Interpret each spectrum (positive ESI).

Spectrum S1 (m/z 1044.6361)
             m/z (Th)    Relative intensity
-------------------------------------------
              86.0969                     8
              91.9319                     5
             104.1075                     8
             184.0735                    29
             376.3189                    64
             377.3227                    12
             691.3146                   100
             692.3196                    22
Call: Small ions: 104.1075 C5H14NO+, 86.0969 C5H12N+. Formula: undetermined. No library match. RT = 293 s

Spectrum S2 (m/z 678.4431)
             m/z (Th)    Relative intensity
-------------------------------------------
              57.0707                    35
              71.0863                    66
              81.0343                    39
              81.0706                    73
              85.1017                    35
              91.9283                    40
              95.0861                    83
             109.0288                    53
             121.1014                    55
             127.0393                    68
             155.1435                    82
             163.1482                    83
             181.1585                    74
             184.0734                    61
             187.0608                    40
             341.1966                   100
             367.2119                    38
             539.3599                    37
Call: Small ions: 121.1014 C9H13+, 95.0861 C7H11+, 85.1017 C6H13+, 81.0706 C6H9+, 71.0863 C5H11+, 57.0707 C4H9+. Formula: undetermined. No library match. RT = 294 s

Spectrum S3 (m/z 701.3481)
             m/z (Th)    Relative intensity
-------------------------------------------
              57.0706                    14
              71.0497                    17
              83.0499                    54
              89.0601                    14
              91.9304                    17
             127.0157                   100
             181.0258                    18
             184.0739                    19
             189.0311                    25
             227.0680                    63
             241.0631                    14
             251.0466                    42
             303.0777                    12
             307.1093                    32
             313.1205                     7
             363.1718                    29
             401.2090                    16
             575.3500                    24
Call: Small ions: 89.0601 C4H9O2+, 57.0706 C4H9+. Formula: undetermined. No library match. RT = 295 s

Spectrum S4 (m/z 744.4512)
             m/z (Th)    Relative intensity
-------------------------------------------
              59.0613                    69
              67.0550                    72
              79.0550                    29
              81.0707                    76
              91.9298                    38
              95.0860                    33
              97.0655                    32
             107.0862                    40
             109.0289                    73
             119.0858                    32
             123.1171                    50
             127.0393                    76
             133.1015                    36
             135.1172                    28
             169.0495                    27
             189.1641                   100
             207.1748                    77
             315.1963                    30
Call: Small ions: 135.1172 C10H15+, 133.1015 C10H13+, 123.1171 C9H15+, 119.0858 C9H11+, 107.0862 C8H11+, 95.0860 C7H11+, 81.0707 C6H9+, 79.0550 C6H7+, 67.0550 C5H7+, 59.0613 C2H7N2+. Formula: undetermined. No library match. RT = 299 s

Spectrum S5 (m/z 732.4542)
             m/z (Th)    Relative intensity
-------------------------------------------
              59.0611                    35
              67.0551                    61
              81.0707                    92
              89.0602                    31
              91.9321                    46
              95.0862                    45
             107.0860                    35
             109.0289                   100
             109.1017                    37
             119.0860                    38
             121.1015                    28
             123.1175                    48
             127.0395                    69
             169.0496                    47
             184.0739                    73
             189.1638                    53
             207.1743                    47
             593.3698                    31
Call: Small ions: 123.1175 C9H15+, 121.1015 C9H13+, 119.0860 C9H11+, 109.1017 C8H13+, 107.0860 C8H11+, 95.0862 C7H11+, 89.0602 C4H9O2+, 81.0707 C6H9+, 67.0551 C5H7+, 59.0611 C2H7N2+. Possible markers: 89.0602 (polyethylene glycol unit). Formula: undetermined. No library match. RT = 299 s

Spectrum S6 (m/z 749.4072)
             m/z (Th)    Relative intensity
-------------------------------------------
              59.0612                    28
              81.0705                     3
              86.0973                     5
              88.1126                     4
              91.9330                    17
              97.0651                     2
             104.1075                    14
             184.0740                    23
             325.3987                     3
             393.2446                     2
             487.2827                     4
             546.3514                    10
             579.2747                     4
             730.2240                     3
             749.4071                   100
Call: Small ions: 104.1075 C5H14NO+, 88.1126 C5H14N+, 86.0973 C5H12N+, 81.0705 C6H9+, 59.0612 C2H7N2+. Possible markers: 104.1075 (choline). Formula: undetermined. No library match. RT = 300 s

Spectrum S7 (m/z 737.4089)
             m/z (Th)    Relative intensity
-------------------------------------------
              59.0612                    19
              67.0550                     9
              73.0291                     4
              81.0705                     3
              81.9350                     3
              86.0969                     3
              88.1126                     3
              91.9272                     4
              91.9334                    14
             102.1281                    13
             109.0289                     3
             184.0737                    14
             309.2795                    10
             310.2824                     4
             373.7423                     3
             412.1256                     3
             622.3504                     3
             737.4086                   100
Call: Small ions: 102.1281 C6H16N+, 88.1126 C5H14N+, 86.0969 C5H12N+, 81.0705 C6H9+, 73.0291 C3H5O2+, 67.0550 C5H7+, 59.0612 C2H7N2+. Formula: undetermined. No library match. RT = 300 s

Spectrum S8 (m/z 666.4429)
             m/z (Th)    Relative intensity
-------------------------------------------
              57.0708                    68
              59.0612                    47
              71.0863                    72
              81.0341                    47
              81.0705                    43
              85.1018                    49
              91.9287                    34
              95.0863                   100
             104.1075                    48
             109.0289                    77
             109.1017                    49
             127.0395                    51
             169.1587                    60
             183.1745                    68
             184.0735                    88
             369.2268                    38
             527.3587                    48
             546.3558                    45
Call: Small ions: 109.1017 C8H13+, 104.1075 C5H14NO+, 95.0863 C7H11+, 85.1018 C6H13+, 81.0705 C6H9+, 71.0863 C5H11+, 59.0612 C2H7N2+, 57.0708 C4H9+. Possible markers: 104.1075 (choline). Formula: undetermined. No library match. RT = 303 s

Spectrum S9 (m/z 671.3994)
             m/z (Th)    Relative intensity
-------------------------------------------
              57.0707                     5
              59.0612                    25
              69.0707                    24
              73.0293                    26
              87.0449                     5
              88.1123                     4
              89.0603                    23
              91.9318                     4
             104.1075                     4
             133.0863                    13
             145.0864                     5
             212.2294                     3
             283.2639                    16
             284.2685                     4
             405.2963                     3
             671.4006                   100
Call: Small ions: 104.1075 C5H14NO+, 89.0603 C4H9O2+, 88.1123 C5H14N+, 87.0449 C4H7O2+, 73.0293 C3H5O2+, 69.0707 C5H9+, 59.0612 C2H7N2+, 57.0707 C4H9+. Possible markers: 104.1075 (choline), 89.0603 (polyethylene glycol unit). Formula: undetermined. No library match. RT = 304 s

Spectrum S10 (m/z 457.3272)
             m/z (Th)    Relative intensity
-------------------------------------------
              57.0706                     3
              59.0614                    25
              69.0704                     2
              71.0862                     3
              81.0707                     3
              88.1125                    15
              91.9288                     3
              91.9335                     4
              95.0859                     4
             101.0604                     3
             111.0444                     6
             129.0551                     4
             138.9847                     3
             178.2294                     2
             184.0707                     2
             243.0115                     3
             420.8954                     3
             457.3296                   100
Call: Small ions: 95.0859 C7H11+, 88.1125 C5H14N+, 81.0707 C6H9+, 71.0862 C5H11+, 69.0704 C5H9+, 59.0614 C2H7N2+, 57.0706 C4H9+. Tentative formulas, best first: C24H45N2O6+ (score 0.14, explains 67%). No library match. RT = 307 s

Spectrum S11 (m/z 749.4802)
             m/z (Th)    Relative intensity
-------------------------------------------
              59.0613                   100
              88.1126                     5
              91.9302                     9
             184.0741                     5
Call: Best ion formula, uncertain: C37H69N2O13+. Another ion of the same compound would help confirm this. Estimated probability 0.87. RT = 308 s.
Fragment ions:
  59.0613 C2H7N2+
  88.1126 C5H14N+

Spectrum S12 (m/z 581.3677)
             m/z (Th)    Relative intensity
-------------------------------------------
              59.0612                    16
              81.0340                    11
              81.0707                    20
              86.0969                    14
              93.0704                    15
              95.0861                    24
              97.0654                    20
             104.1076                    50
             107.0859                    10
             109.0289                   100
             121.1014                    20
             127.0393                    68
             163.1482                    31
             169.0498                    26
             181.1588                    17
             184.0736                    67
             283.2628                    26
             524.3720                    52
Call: Small ions: 121.1014 C9H13+, 107.0859 C8H11+, 104.1076 C5H14NO+, 95.0861 C7H11+, 93.0704 C7H9+, 86.0969 C5H12N+, 81.0707 C6H9+, 59.0612 C2H7N2+. Possible markers: 104.1076 (choline). Formula: undetermined. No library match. RT = 313 s

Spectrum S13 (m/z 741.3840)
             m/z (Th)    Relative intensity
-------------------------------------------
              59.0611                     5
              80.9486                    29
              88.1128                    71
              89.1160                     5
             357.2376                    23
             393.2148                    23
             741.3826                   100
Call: The ion is C36H62KO13+. Another ion of the same compound would help confirm this. RT = 313 s

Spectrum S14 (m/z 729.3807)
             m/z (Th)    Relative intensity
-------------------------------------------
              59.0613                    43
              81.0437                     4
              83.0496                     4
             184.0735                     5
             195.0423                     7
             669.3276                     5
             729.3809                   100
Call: The ion is C35H62KO13+. Another ion of the same compound would help confirm this. RT = 314 s

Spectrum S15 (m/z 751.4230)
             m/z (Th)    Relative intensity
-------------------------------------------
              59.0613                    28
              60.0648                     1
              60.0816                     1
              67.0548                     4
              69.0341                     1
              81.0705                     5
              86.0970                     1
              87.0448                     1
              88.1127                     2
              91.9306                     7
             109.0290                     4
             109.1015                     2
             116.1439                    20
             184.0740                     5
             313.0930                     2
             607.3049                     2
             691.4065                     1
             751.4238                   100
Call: Small ions: 116.1439 C7H18N+, 109.1015 C8H13+, 88.1127 C5H14N+, 81.0705 C6H9+, 67.0548 C5H7+, 59.0613 C2H7N2+. Formula: undetermined. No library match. RT = 316 s

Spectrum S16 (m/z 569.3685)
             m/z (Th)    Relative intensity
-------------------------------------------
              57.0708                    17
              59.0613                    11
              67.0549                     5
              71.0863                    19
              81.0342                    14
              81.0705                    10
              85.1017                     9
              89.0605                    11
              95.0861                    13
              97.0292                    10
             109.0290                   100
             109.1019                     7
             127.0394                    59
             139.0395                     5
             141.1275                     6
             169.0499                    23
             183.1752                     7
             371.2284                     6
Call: Small ions: 109.1019 C8H13+, 95.0861 C7H11+, 89.0605 C4H9O2+, 85.1017 C6H13+, 81.0705 C6H9+, 71.0863 C5H11+, 67.0549 C5H7+, 59.0613 C2H7N2+, 57.0708 C4H9+. Formula: undetermined. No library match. RT = 317 s

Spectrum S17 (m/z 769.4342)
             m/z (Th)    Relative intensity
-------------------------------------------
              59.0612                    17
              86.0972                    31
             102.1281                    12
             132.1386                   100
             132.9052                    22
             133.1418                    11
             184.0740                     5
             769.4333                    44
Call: Small ions: 132.1386 C7H18NO+, 102.1281 C6H16N+, 86.0972 C5H12N+, 59.0612 C2H7N2+. Formula: undetermined. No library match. RT = 320 s

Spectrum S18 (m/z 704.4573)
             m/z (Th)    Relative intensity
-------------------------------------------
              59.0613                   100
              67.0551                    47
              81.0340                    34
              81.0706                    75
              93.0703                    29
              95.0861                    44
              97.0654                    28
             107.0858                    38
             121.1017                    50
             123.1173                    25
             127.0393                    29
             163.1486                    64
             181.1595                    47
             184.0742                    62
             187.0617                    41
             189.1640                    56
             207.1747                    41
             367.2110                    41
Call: Small ions: 163.1486 C12H19+, 123.1173 C9H15+, 121.1017 C9H13+, 107.0858 C8H11+, 95.0861 C7H11+, 93.0703 C7H9+, 81.0706 C6H9+, 67.0551 C5H7+, 59.0613 C2H7N2+. Formula: undetermined. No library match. RT = 321 s

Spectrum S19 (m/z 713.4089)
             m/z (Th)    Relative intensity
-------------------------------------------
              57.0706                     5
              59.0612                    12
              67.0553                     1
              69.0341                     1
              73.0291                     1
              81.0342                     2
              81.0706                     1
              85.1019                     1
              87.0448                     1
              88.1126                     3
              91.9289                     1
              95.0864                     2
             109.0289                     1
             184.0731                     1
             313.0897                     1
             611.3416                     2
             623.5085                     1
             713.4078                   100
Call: Small ions: 95.0864 C7H11+, 88.1126 C5H14N+, 87.0448 C4H7O2+, 85.1019 C6H13+, 81.0706 C6H9+, 73.0291 C3H5O2+, 67.0553 C5H7+, 59.0612 C2H7N2+, 57.0706 C4H9+. Formula: undetermined. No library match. RT = 333 s

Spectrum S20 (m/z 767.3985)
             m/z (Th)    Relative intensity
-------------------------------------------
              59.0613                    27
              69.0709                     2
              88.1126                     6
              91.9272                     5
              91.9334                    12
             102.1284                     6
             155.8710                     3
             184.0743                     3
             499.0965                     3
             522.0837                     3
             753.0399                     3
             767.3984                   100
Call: Small ions: 102.1284 C6H16N+, 88.1126 C5H14N+, 69.0709 C5H9+, 59.0613 C2H7N2+. Formula: undetermined. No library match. RT = 334 s

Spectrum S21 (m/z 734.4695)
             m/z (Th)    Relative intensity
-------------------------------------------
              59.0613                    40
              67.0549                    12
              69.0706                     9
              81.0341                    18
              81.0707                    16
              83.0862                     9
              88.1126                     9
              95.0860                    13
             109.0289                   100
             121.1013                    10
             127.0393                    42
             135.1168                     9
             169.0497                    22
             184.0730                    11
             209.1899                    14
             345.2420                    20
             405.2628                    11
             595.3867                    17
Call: Ion C37H68NO13+, likely [M+NH4]+ of C37H64O13; structure open. Estimated probability 0.89. RT = 334 s.
Fragment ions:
  67.0549 C5H7+
  69.0706 C5H9+
  81.0341 C5H5O+
  81.0707 C6H9+
  83.0862 C6H11+
  95.0860 C7H11+
  109.0289 C6H5O2+
  121.1013 C9H13+
  127.0393 C6H7O3+
  135.1168 C10H15+
  169.0497 C8H9O4+
  209.1899 C14H25O+
  345.2420 C22H33O3+

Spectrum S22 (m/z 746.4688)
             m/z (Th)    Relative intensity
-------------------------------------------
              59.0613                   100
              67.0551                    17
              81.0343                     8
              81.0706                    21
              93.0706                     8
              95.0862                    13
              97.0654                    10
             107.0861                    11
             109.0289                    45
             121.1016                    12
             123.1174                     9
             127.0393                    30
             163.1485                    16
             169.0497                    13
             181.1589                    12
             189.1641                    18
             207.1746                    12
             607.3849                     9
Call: Best ion formula, uncertain: C38H68NO13+. Estimated probability 0.70. RT = 335 s.
Fragment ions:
  67.0551 C5H7+
  81.0343 C5H5O+
  81.0706 C6H9+
  93.0706 C7H9+
  95.0862 C7H11+
  97.0654 C6H9O+
  107.0861 C8H11+
  109.0289 C6H5O2+
  121.1016 C9H13+
  123.1174 C9H15+
  127.0393 C6H7O3+
  163.1485 C12H19+
  169.0497 C8H9O4+
  181.1589 C12H21O+
  189.1641 C14H21+
  207.1746 C14H23O+

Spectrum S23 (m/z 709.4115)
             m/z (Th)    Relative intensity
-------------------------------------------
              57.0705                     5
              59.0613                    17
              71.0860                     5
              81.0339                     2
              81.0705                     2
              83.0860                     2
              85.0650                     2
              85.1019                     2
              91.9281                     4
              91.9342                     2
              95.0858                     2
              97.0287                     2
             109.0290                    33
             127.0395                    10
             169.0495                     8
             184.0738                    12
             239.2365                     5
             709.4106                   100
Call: Small ions: 95.0858 C7H11+, 85.1019 C6H13+, 83.0860 C6H11+, 81.0705 C6H9+, 71.0860 C5H11+, 59.0613 C2H7N2+, 57.0705 C4H9+. Formula: undetermined. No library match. RT = 335 s

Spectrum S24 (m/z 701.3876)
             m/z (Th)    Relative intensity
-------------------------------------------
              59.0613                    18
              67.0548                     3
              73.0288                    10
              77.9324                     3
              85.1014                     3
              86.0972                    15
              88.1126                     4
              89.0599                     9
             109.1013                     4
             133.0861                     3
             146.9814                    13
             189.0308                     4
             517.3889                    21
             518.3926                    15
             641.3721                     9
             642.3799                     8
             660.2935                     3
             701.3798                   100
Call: Losses from the precursor: C2H4O2 to 641.3721. Small ions: 109.1013 C8H13+, 89.0599 C4H9O2+, 88.1126 C5H14N+, 86.0972 C5H12N+, 85.1014 C6H13+, 73.0288 C3H5O2+, 67.0548 C5H7+, 59.0613 C2H7N2+. Possible markers: 89.0599 (polyethylene glycol unit), 86.0972 (leucine or isoleucine immonium). Formula: undetermined. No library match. RT = 336 s

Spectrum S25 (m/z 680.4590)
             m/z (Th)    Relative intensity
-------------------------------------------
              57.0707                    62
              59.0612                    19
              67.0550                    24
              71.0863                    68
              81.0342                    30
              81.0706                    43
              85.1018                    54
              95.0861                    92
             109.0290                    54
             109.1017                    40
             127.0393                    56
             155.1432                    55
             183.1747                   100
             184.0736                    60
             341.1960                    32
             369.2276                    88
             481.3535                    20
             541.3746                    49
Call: Small ions: 109.1017 C8H13+, 95.0861 C7H11+, 85.1018 C6H13+, 81.0706 C6H9+, 71.0863 C5H11+, 67.0550 C5H7+, 59.0612 C2H7N2+, 57.0707 C4H9+. Formula: undetermined. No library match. RT = 336 s

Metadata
Acquired on: Q-Exactive
Preparation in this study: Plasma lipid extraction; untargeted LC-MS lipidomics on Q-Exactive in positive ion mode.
Run type: pooled QC
Data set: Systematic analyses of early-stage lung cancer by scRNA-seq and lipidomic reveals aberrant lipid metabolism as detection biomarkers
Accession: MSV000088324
